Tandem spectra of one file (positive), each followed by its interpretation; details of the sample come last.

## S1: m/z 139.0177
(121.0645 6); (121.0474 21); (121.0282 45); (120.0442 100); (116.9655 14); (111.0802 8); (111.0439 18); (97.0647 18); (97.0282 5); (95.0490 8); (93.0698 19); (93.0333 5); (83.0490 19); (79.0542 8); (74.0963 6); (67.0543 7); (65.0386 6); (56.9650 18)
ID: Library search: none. No confident formula. Low-mass fragments fit 65.0386 C5H5+. RT 2.0 min.

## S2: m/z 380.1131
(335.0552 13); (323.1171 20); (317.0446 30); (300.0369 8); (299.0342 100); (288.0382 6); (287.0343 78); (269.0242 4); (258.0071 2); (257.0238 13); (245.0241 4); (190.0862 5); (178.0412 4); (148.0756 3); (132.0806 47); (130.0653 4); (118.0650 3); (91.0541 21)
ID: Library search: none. Formula candidates: C16H23NNaO6S+ (score 0.13, explains 83%). Mass differences fit C2H7N to 335.0552. Low-mass fragments fit 132.0806 C9H10N+, 91.0541 C7H7+. RT 1.8 min.

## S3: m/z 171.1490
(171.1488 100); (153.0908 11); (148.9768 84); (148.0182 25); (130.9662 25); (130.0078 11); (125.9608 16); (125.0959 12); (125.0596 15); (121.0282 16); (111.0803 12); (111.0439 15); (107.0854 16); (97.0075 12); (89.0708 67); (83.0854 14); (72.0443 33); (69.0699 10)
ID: Tentative composition C9H19N2O+. RT 2.1 min.

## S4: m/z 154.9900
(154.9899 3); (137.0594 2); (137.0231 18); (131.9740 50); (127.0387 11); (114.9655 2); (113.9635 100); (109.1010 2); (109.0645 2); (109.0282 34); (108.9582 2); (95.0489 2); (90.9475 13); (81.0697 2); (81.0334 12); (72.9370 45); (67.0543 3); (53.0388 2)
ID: Reads as iron adduct ion (FeC4H7N2O+). RT 1.9 min.

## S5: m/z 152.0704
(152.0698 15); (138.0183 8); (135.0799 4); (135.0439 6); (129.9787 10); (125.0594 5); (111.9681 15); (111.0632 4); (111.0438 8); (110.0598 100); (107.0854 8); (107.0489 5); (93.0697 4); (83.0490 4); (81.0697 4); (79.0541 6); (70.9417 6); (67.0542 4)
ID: Tentatively Acetaminophen, CC(=O)Nc1ccc(O)cc1 (C8H9NO2, [M+H]+). RT 1.8 min.
Chance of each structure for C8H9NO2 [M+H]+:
  Acetaminophen, CC(=O)Nc1ccc(O)cc1 51%
  3-Acetamidophenol, CC(=O)Nc1cccc(O)c1 13%
  N-(6-oxocyclohexa-1,4-dien-1-yl)acetamide, CC(=O)NC1=CCC=CC1=O 3%
  none of these 33%
Peak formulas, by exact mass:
  152.0698 C8H10NO2+ (precursor)
  135.0439 C8H7O2+ loss of NH3
  125.0594 C7H9O2+ loss of HCN
  111.0438 C6H7O2+ loss of C2H3N
  110.0598 C6H8NO+ loss of C2H2O
  107.0489 C7H7O+ loss of CH3NO
  93.0697 C7H9+ loss of CHNO2
  83.0490 C5H7O+ loss of C3H3NO
  79.0541 C6H7+ loss of C2H3NO2
  67.0542 C5H7+ loss of C3H3NO2

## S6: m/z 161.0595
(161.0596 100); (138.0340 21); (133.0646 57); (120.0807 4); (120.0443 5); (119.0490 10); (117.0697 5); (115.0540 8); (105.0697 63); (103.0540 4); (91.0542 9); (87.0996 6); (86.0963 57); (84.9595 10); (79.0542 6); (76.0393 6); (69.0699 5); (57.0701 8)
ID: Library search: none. No confident formula. Mass differences fit CO to 133.0646, C2H2O to 119.0490, CH2O2 to 115.0540. Low-mass fragments fit 117.0697 C9H9+, 115.0540 C9H7+, 105.0697 C8H9+, 103.0540 C8H7+, 91.0542 C7H7+, 86.0963 C5H12N+, 79.0542 C6H7+, 57.0701 C4H9+. RT 2.0 min.

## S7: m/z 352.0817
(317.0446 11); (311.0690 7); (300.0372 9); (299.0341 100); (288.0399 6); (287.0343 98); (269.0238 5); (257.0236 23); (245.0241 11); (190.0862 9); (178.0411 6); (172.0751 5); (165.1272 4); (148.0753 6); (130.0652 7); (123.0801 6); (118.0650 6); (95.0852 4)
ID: Tentatively CC(=O)Nc1ccc(C(O)C(CO)NC(=O)C(Cl)Cl)cc1 (C13H16Cl2N2O4, [M+NH4]+). Likely class: Benzene and substituted derivatives. RT 1.9 min.
Chance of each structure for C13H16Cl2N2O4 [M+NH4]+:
  CC(=O)Nc1ccc(C(O)C(CO)NC(=O)C(Cl)Cl)cc1 66%
  CC(=O)Nc1cccc(C(O)C(CO)NC(=O)C(Cl)Cl)c1 (in silico) 3%
  none of these 31%
Peak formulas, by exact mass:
  317.0446 C13H15Cl2N2O3+ loss of H2O + NH3
  299.0341 C13H13Cl2N2O2+ loss of 2 H2O + NH3
  287.0343 C12H13Cl2N2O2+ loss of CH7NO2
  269.0238 C12H11Cl2N2O+ loss of CH9NO3
  257.0236 C11H11Cl2N2O+ loss of C2H9NO3
  245.0241 C10H11Cl2N2O+ loss of C3H9NO3
  190.0862 C11H12NO2+ loss of C2H8Cl2N2O2
  178.0411 C10H9ClN+ loss of C3H11ClN2O4
  172.0751 C11H10NO+ loss of C2H10Cl2N2O3
  165.1272 C11H17O+ loss of C2H3Cl2N3O3
  148.0753 C9H10NO+
  130.0652 C9H8N+
  123.0801 C8H11O+
  118.0650 C8H8N+
  95.0852 C7H11+

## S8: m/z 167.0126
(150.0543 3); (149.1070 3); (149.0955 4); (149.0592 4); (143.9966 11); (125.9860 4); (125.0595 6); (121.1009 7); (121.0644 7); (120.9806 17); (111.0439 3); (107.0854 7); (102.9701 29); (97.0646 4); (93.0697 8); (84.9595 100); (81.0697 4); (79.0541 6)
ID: Reads as inorganic or metal-containing ion. RT 2.0 min.

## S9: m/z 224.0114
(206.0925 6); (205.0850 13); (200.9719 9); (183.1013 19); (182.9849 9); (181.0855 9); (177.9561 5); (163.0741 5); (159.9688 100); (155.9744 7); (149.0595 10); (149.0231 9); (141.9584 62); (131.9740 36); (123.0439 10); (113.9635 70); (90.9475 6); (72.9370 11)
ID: Reads as iron adduct ion (FeC7H10N3O2+). RT 2.0 min.

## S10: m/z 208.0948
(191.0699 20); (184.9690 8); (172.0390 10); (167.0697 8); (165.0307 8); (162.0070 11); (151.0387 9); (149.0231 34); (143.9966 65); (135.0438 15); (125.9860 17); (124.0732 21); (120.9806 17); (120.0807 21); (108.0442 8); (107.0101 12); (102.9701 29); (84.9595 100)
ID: Tentative composition C9H15NNaO3+. The call may need more than this one scan. Much of the strong signal is not assigned to this ion. RT 1.8 min.

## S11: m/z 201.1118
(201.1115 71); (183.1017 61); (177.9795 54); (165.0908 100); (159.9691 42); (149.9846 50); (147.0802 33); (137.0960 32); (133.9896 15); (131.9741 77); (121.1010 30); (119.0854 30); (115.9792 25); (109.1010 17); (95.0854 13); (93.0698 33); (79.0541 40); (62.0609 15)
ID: Ion C10H17O4+, likely [M+H]+ of C10H16O4; structure open. RT 1.8 min.
Peak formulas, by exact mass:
  201.1115 C10H17O4+ (precursor)
  183.1017 C10H15O3+ loss of H2O
  165.0908 C10H13O2+ loss of 2 H2O
  147.0802 C10H11O+ loss of 3 H2O
  137.0960 C9H13O+ loss of CH2O2 + H2O
  119.0854 C9H11+ loss of CH6O4
  109.1010 C8H13+ loss of C2H4O4
  95.0854 C7H11+ loss of C3H6O4
  93.0698 C7H9+ loss of C3H8O4
  79.0541 C6H7+ loss of C4H10O4

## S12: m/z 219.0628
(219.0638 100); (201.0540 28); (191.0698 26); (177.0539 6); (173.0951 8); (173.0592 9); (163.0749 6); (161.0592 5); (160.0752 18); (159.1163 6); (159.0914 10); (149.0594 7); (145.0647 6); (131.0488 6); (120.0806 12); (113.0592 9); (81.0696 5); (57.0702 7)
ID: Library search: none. No confident formula. Low-mass fragments fit 113.0592 C6H9O2+, 81.0696 C6H9+, 57.0702 C4H9+. RT 2.0 min.

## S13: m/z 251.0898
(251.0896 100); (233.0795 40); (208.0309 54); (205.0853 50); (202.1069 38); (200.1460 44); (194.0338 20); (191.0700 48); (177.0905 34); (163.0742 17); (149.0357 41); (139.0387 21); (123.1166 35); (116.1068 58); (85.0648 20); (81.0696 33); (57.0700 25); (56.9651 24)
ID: Tentative composition C13H15O5+. This scan alone may not settle the call. RT 2.1 min.

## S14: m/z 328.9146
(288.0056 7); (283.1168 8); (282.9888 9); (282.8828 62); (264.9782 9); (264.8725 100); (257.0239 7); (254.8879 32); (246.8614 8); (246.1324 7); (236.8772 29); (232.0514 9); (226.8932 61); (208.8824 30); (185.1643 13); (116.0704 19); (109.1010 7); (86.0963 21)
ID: Reads as inorganic or metal-containing ion. RT 1.8 min.

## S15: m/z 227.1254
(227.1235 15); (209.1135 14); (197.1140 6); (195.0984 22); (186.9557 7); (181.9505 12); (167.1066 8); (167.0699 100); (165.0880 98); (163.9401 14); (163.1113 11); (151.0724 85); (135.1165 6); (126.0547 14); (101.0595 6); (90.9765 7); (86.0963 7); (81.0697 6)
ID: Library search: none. No confident formula. Mass differences fit CH4O to 195.0984. Low-mass fragments fit 163.1113 C11H15O+, 101.0595 C5H9O2+, 86.0963 C5H12N+. RT 2.0 min.

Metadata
Organism or sample type: Alternaria
Mass spectrometer: Q Exactive
This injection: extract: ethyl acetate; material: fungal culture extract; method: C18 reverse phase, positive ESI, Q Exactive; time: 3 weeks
Project: Chemical and Genetic Fungal Diversity
MassIVE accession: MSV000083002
